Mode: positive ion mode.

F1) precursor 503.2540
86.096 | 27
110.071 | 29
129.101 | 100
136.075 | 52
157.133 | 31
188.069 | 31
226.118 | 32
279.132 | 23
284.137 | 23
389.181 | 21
By mass alone: 86.096 C5H12N+. Commonly read as 86.096 (leucine or isoleucine immonium), though other structures fit. No formula scored well. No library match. Retention 4.1 min.

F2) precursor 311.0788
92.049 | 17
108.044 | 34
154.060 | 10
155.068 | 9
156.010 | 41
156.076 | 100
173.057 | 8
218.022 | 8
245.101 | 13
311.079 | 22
Likely Sulfadimethoxine, COc1cc(NS(=O)(=O)c2ccc(N)cc2)nc(OC)n1 (C12H14N4O4S, [M+H]+). Likely class: Benzene and substituted derivatives. Retention 4.4 min.
Chance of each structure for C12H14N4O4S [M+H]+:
Sulfadimethoxine, COc1cc(NS(=O)(=O)c2ccc(N)cc2)nc(OC)n1, p=0.79
sulphamoprine, COc1cc(OC)nc(NS(=O)(=O)c2ccc(N)cc2)n1, p=0.09
Sulfadoxine, COc1ncnc(NS(=O)(=O)c2ccc(N)cc2)c1OC, p=0.05
something else, p=0.07
Peak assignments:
m/z 92.049 C6H6N+ (*c1ccc(N)cc1)
m/z 108.044 C6H6NO+
m/z 154.060 C6H8N3O2+ (*Nc1cc(OC)nc(OC)n1)
m/z 156.010 C6H6NO2S+ (*S(=O)(=O)c1ccc(N)cc1)
m/z 156.076 C6H10N3O2+ (*Nc1cc(OC)nc(OC)n1)
m/z 218.022 C6H8N3O4S+ (*S(=O)(=O)Nc1cc(OC)nc(OC)n1)
m/z 245.101 C12H13N4O2+ loss of H2O2S
m/z 311.079 C12H15N4O4S+ precursor

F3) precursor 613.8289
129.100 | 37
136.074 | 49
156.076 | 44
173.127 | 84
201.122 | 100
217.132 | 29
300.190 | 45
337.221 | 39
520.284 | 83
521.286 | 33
By mass alone: 156.076 C6H10N3O2+. No formula scored well. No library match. Retention 4.3 min.

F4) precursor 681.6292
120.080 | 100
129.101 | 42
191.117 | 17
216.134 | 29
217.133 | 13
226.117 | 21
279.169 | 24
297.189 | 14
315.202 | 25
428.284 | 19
By mass alone: 120.080 C8H10N+. Commonly read as 120.080 (phenylalanine immonium), though other structures fit. No formula scored well. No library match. Retention 4.4 min.

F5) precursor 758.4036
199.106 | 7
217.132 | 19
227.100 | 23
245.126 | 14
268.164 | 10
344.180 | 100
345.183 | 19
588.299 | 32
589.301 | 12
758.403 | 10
Likely formula C37H55N7O10 ([M+H]+, ion C37H56N7O10+). Retention 4.2 min.
Chance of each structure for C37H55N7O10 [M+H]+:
CC(NC(=O)C(N)C(C)C)C(=O)N1CCCC1C(=O)NC(Cc1ccccc1)C(=O)N1CCCC1C(=O)NC(CCC(=O)O)C(=O)NC(C(=O)O)C(C)C (in silico), p=0.22
something else, p=0.78
Peak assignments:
m/z 268.164 C13H22N3O3+
m/z 758.403 C37H56N7O10+ precursor

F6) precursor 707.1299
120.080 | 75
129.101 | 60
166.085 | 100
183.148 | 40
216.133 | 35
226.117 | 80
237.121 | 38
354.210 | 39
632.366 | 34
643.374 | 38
By mass alone: 120.080 C8H10N+. Commonly read as 120.080 (phenylalanine immonium), though other structures fit. No formula scored well. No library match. Retention 4.1 min.

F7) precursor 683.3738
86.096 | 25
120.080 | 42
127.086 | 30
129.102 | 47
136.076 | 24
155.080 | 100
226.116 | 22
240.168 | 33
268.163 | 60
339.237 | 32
By mass alone: 136.076 C8H10NO+, 120.080 C8H10N+, 86.096 C5H12N+. Commonly read as 136.076 (tyrosine immonium), 120.080 (phenylalanine immonium), 86.096 (leucine or isoleucine immonium), though other structures fit. No formula scored well. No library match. Retention 4.3 min.

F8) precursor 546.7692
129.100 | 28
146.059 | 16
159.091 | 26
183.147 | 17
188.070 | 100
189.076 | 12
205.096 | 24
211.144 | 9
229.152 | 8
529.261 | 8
By mass alone: 159.091 C10H11N2+. Commonly read as 159.091 (tryptophan immonium), though other structures fit. No formula scored well. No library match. Retention 4.1 min.

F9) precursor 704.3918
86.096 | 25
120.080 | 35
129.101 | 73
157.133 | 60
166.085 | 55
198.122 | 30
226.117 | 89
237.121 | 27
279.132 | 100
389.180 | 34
By mass alone: 120.080 C8H10N+, 86.096 C5H12N+. Commonly read as 120.080 (phenylalanine immonium), 86.096 (leucine or isoleucine immonium), though other structures fit. No formula scored well. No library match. Retention 4.1 min.

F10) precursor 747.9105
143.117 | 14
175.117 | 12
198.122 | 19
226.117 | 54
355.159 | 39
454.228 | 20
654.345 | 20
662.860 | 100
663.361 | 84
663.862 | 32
No formula scored well. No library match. Retention 4.3 min.

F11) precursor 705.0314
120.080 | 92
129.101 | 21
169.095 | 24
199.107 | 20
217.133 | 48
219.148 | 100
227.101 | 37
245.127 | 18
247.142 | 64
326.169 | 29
By mass alone: 120.080 C8H10N+. Commonly read as 120.080 (phenylalanine immonium), though other structures fit. No formula scored well. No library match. Retention 4.4 min.

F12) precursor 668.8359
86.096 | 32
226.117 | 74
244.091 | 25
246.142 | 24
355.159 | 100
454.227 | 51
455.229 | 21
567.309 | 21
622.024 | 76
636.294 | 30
By mass alone: 86.096 C5H12N+. Commonly read as 86.096 (leucine or isoleucine immonium), though other structures fit. No formula scored well. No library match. Retention 4.4 min.

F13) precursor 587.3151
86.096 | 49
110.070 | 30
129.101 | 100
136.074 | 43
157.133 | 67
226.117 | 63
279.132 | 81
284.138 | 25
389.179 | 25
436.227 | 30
By mass alone: 86.096 C5H12N+. Commonly read as 86.096 (leucine or isoleucine immonium), though other structures fit. No formula scored well. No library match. Retention 4.1 min.

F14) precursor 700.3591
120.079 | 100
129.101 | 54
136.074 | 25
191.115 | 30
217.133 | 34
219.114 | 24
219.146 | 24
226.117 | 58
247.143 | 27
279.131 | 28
No formula scored well. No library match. Retention 4.5 min.

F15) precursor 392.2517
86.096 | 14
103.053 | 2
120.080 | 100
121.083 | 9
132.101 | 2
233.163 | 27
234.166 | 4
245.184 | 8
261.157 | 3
[M+H]+ of C21H33N3O4; a weak lead is Phe-Leu-Leu, CC(C)CC(NC(=O)C(CC(C)C)NC(=O)C(N)Cc1ccccc1)C(=O)O or something close to it. Retention 4.3 min.
Chance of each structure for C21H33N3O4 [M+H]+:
Phe-Leu-Leu, CC(C)CC(NC(=O)C(CC(C)C)NC(=O)C(N)Cc1ccccc1)C(=O)O, p=0.34
Phe-Leu-Ile, CCC(C)C(NC(=O)C(CC(C)C)NC(=O)C(N)Cc1ccccc1)C(=O)O, p=0.14
Phe-Ile-Leu, CCC(C)C(NC(=O)C(N)Cc1ccccc1)C(=O)NC(CC(C)C)C(=O)O, p=0.08
Phe-Ile-Ile, CCC(C)C(NC(=O)C(NC(=O)C(N)Cc1ccccc1)C(C)CC)C(=O)O, p=0.05
something else, p=0.39
Peak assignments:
m/z 86.096 C5H12N+
m/z 120.080 C8H10N+
m/z 233.163 C14H21N2O+
m/z 245.184 C12H25N2O3+

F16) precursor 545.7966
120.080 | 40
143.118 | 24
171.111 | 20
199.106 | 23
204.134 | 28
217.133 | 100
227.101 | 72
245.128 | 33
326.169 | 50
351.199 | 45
By mass alone: 120.080 C8H10N+. Commonly read as 120.080 (phenylalanine immonium), though other structures fit. No formula scored well. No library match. Retention 4.2 min.

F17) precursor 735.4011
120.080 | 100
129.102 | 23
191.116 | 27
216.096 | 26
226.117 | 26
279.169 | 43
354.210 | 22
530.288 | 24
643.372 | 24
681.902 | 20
By mass alone: 120.080 C8H10N+. Commonly read as 120.080 (phenylalanine immonium), though other structures fit. No formula scored well. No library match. Retention 4.4 min.

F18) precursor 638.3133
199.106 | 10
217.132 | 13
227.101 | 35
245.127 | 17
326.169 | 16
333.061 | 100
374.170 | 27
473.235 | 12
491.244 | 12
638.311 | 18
Likely formula C33H43N5O8 ([M+H]+, ion C33H44N5O8+). Retention 4.4 min.
Chance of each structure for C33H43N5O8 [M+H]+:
CC(C)C(NC(=O)C(CCC(=O)O)NC(=O)C1CCCN1C(=O)C(N)Cc1ccccc1)C(=O)NC(Cc1ccccc1)C(=O)O (in silico), p=0.18
something else, p=0.82
Peak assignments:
m/z 217.132 C13H17N2O+
m/z 227.101 C10H15N2O4+
m/z 245.127 C14H17N2O2+
m/z 326.169 C15H24N3O5+
m/z 374.170 C19H24N3O5+
m/z 473.235 C31H29N4O+
m/z 638.311 C33H44N5O8+ precursor

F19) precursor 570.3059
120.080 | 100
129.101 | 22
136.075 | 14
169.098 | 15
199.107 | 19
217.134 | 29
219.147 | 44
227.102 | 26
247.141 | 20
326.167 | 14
No formula scored well. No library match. Retention 4.3 min.

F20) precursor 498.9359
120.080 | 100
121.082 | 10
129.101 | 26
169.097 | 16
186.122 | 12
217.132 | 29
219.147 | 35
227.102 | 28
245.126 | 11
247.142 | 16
By mass alone: 120.080 C8H10N+. Commonly read as 120.080 (phenylalanine immonium), though other structures fit. No formula scored well. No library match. Retention 4.3 min.

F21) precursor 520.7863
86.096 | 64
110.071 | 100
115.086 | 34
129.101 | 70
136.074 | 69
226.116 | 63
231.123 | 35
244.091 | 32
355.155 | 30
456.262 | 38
By mass alone: 115.086 C5H11N2O+, 110.071 C5H8N3+, 86.096 C5H12N+. Commonly read as 110.071 (histidine immonium), 86.096 (leucine or isoleucine immonium), though other structures fit. No formula scored well. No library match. Retention 4.0 min.

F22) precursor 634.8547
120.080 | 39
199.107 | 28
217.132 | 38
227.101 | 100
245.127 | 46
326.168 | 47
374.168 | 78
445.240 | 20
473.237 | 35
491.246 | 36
By mass alone: 120.080 C8H10N+. Commonly read as 120.080 (phenylalanine immonium), though other structures fit. No formula scored well. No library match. Retention 4.3 min.

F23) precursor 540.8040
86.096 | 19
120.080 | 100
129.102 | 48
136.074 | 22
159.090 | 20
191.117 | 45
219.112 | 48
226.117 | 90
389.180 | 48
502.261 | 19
By mass alone: 120.080 C8H10N+, 86.096 C5H12N+. Commonly read as 120.080 (phenylalanine immonium), 86.096 (leucine or isoleucine immonium), though other structures fit. No formula scored well. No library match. Retention 4.2 min.

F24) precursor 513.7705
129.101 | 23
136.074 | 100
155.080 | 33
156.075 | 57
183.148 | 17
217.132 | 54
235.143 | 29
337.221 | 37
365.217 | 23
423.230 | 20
No formula scored well. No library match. Retention 4.0 min.

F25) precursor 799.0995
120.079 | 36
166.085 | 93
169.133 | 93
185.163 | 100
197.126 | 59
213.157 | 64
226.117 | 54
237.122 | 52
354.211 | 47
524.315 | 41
No formula scored well. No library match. Retention 4.3 min.

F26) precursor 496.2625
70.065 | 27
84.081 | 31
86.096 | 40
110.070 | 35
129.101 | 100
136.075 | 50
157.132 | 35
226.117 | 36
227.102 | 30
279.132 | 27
By mass alone: 86.096 C5H12N+, 84.081 C5H10N+, 70.065 C4H8N+. Commonly read as 86.096 (leucine or isoleucine immonium), 84.081 (lysine or pipecolate immonium), 70.065 (proline immonium), though other structures fit. No formula scored well. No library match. Retention 4.1 min.

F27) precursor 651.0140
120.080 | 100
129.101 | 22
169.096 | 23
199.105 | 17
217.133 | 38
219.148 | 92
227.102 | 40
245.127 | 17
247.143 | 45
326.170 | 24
No formula scored well. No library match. Retention 4.5 min.

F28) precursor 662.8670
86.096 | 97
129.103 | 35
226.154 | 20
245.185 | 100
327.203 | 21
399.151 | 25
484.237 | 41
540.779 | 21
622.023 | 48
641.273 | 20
By mass alone: 129.103 C6H13N2O+, 86.096 C5H12N+. Commonly read as 86.096 (leucine or isoleucine immonium), though other structures fit. No formula scored well. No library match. Retention 4.4 min.

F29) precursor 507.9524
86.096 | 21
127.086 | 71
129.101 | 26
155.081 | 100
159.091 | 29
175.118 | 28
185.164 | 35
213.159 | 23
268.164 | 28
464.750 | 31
By mass alone: 159.091 C10H11N2+, 86.096 C5H12N+. Commonly read as 159.091 (tryptophan immonium), 86.096 (leucine or isoleucine immonium), though other structures fit. No formula scored well. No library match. Retention 4.0 min.

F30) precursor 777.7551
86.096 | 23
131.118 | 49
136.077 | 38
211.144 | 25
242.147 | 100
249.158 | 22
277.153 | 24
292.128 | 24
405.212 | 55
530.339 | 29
By mass alone: 86.096 C5H12N+. Commonly read as 86.096 (leucine or isoleucine immonium), though other structures fit. No formula scored well. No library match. Retention 4.5 min.

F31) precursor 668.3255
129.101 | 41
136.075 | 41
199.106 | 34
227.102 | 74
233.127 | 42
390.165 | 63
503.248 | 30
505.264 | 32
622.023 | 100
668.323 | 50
No formula scored well. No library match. Retention 4.3 min.

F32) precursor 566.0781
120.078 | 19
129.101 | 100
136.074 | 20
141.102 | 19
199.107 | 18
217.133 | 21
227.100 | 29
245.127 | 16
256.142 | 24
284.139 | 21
By mass alone: 141.102 C7H13N2O+. No formula scored well. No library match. Retention 4.1 min.

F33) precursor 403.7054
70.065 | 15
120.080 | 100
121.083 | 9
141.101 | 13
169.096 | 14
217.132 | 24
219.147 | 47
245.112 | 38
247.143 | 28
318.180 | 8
By mass alone: 120.080 C8H10N+, 70.065 C4H8N+. Commonly read as 120.080 (phenylalanine immonium), though other structures fit. No formula scored well. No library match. Retention 4.2 min.

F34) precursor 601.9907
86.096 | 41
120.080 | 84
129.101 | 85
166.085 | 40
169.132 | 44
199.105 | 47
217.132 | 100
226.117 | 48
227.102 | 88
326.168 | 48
By mass alone: 120.080 C8H10N+, 86.096 C5H12N+. Commonly read as 120.080 (phenylalanine immonium), 86.096 (leucine or isoleucine immonium), though other structures fit. No formula scored well. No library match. Retention 4.2 min.

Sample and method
Source given for the study: food metagenome
Acquired on: maXis
Preparation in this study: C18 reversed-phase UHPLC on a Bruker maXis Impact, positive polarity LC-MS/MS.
Setting: food
Material: cheese, brie
Method: maXis Impact C18 RP-UHPLC positive mode
Data set: GFOP CMI workshop test data
Keywords: CMI workshop
MassIVE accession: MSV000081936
